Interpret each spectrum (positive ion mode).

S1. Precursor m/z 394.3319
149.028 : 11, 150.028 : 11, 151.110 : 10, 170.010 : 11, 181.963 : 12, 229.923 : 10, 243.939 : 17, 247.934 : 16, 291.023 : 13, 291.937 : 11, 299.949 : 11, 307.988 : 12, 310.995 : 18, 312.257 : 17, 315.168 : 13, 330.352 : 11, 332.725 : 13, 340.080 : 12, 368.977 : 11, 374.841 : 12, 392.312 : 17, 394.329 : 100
Best ion formula, uncertain: C22H45NNaO3+. This ion alone may not settle the call. Much of the strong signal is not assigned to this ion. It comes off at 9.5 min.

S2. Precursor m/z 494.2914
104.107 : 3, 109.107 : 3, 121.102 : 7 <C9H13+>, 139.116 : 3, 149.132 : 3, 163.150 : 3, 184.074 : 16, 206.097 : 3, 214.979 : 3, 294.277 : 6 <C19H36NO+>, 346.137 : 3, 353.268 : 100 <C21H37O4+>, 353.376 : 3, 354.271 : 21, 355.269 : 5, 383.101 : 4, 412.169 : 3, 418.264 : 3, 433.530 : 4, 464.689 : 3, 472.110 : 3, 494.299 : 7
Best ion formula, uncertain: C23H45NO8P+. Likely class: Glycerophospholipids. It comes off at 9.3 min.

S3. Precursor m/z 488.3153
111.028 : 3, 117.072 : 3, 120.971 : 3, 146.000 : 5 <C4H5NO3P+>, 169.943 : 3, 183.014 : 3, 212.147 : 3, 216.002 : 3, 228.982 : 3, 317.132 : 3, 365.307 : 6, 397.042 : 3, 427.255 : 16 <C21H41NaO5P+ loss of C2H7NO>, 437.209 : 4, 442.347 : 3, 445.267 : 39 <C21H43NaO6P+ loss of C2H5N>, 446.268 : 7, 461.232 : 7, 470.291 : 3, 481.239 : 3, 485.805 : 3, 488.310 : 100 <C23H48NNaO6P+ (precursor)>
Tentatively the lipid LPE O-18:1 (C23H48NO6P, [M+Na]+). It comes off at 9.5 min.

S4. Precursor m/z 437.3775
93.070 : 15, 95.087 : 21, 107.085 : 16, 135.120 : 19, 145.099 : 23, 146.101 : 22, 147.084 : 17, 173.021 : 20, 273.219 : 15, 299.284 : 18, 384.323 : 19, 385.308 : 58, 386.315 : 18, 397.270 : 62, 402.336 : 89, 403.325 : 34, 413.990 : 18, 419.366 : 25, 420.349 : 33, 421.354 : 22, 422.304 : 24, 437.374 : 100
Neutral losses: NH3 to 420.349, H2O to 419.366, H2O + NH3 to 402.336. Fragments with one fitting formula: 95.087 C7H11+. It comes off at 9.3 min.

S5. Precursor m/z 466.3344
98.983 : 12 <H4O4P+>, 109.102 : 2, 111.116 : 3 <C8H15+>, 123.110 : 2, 124.017 : 3, 142.027 : 3, 155.010 : 8 <C3H8O5P+>, 173.019 : 19 <C3H10O6P+>, 174.014 : 2, 257.181 : 2, 289.284 : 3, 307.298 : 5 <C21H39O+>, 308.297 : 3 <C20H38NO+>, 311.171 : 2, 325.311 : 6 <C21H41O2+>, 423.287 : 62 <C21H44O6P+ loss of C2H5N>, 424.289 : 18, 425.289 : 2, 448.317 : 28 <C23H47NO5P+ loss of H2O>, 449.322 : 7, 450.327 : 2, 466.328 : 100 <C23H49NO6P+ (precursor)>
Likely formula C23H48NO6P ([M+H]+, ion C23H49NO6P+). Likely class: Glycerophospholipids. It comes off at 9.5 min.

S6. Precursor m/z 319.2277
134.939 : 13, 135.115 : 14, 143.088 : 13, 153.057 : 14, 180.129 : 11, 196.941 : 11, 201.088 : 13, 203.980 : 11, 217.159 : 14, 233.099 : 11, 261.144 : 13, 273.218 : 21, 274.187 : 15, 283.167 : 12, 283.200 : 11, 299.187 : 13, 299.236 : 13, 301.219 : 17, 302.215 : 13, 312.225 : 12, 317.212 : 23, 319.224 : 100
Composition C20H31O3+; not identified further. Much of the strong signal is not assigned to this ion. It comes off at 9.3 min.

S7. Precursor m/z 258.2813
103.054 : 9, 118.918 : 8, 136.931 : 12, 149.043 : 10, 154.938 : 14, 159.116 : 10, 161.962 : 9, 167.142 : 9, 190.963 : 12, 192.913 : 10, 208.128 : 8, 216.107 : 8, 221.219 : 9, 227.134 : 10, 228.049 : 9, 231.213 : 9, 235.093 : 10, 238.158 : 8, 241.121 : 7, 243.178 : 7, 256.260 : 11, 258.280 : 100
Best ion formula, uncertain: C16H36NO+. This scan alone may not settle the call. It comes off at 9.3 min.

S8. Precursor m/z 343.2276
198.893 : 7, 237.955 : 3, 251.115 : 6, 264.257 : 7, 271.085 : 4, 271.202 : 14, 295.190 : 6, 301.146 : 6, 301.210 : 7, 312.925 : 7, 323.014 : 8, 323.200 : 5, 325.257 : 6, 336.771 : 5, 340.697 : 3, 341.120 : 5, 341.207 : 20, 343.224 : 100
Best ion formula, uncertain: C20H32NaO3+. This ion alone may not settle the call. It comes off at 9.0 min.

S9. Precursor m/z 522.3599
105.070 : 7 <C8H9+>, 184.073 : 100 <C5H15NO4P+>, 184.113 : 8 <C13H14N+>, 185.075 : 25, 198.094 : 6, 304.929 : 7, 307.178 : 7, 357.146 : 6, 407.154 : 8, 411.241 : 6, 415.948 : 8, 450.513 : 7, 461.216 : 6, 476.983 : 8, 479.268 : 8, 479.310 : 17 <C24H48O7P+ loss of C2H5N>, 480.292 : 6, 490.596 : 7, 499.501 : 7, 510.008 : 8, 510.781 : 7, 522.353 : 49 <C26H53NO7P+ (precursor)>
Best ion formula, uncertain: C26H53NO7P+. Likely class: Glycerophospholipids. It comes off at 9.3 min.

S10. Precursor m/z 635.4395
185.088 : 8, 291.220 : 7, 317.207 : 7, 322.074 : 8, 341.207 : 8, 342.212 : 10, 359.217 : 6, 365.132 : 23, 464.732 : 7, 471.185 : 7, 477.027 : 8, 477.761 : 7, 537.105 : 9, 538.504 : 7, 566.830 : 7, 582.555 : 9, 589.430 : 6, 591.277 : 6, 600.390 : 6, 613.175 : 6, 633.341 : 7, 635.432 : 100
Neutral losses: CH2O2 to 589.430. It comes off at 9.8 min.

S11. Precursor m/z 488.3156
150.138 : 11, 164.112 : 10, 173.078 : 8, 185.134 : 12 <C14H17+>, 186.939 : 11, 189.057 : 9, 257.069 : 10, 313.214 : 8, 332.286 : 13, 344.044 : 11, 365.304 : 30 <C21H42NaO3+>, 379.107 : 10, 382.396 : 11, 383.154 : 12, 422.930 : 10, 425.017 : 10, 427.256 : 21 <C21H41NaO5P+ loss of C2H7NO>, 442.196 : 9, 445.266 : 100 <C21H43NaO6P+ loss of C2H5N>, 446.265 : 14 <C20H42NNaO6P+ loss of C3H6>, 461.225 : 8, 471.380 : 10
Tentatively the lipid LPE O-18:1 (C23H48NO6P, [M+Na]+). This scan alone may not settle the call. It comes off at 9.5 min.

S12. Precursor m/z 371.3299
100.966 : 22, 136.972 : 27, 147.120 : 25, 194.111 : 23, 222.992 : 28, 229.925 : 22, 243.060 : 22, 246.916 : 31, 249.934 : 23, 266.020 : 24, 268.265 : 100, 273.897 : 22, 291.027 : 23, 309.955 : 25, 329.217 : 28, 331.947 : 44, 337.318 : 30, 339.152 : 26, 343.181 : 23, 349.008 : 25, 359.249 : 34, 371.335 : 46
Best ion formula, uncertain: C21H43N2O3+. This scan alone may not settle the call. Much of the strong signal is not assigned to this ion. It comes off at 8.1 min.

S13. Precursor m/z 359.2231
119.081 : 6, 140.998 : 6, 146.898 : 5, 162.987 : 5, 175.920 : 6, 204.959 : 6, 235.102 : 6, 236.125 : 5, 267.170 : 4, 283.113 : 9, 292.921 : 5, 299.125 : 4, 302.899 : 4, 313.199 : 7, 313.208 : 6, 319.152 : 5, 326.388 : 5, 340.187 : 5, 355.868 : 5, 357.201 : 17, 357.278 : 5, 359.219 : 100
Best ion formula, uncertain: C20H32NaO4+. This scan alone may not settle the call. It comes off at 8.1 min.

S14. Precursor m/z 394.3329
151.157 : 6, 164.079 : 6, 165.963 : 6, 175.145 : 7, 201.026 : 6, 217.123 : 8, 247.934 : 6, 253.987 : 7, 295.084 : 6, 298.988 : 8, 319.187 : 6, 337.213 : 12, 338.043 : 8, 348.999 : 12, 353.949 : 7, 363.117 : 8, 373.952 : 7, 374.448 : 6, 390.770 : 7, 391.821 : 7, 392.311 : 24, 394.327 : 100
Composition C22H45NNaO3+; not identified further. This ion alone may not settle the call. It comes off at 9.7 min.

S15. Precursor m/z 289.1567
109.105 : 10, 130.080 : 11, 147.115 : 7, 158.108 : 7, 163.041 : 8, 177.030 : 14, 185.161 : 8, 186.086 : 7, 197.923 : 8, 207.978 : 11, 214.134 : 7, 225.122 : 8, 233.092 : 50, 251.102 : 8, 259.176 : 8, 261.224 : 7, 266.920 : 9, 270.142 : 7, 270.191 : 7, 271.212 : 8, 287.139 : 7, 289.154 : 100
Best ion formula, uncertain: C12H27NaO4P+. This scan alone may not settle the call. It comes off at 8.9 min.

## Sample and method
Sample origin: Veillonella sp. 6127
MS platform: maXis
Material: biofilm extract
Title: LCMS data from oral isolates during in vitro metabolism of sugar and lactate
Keywords: oral bacteria
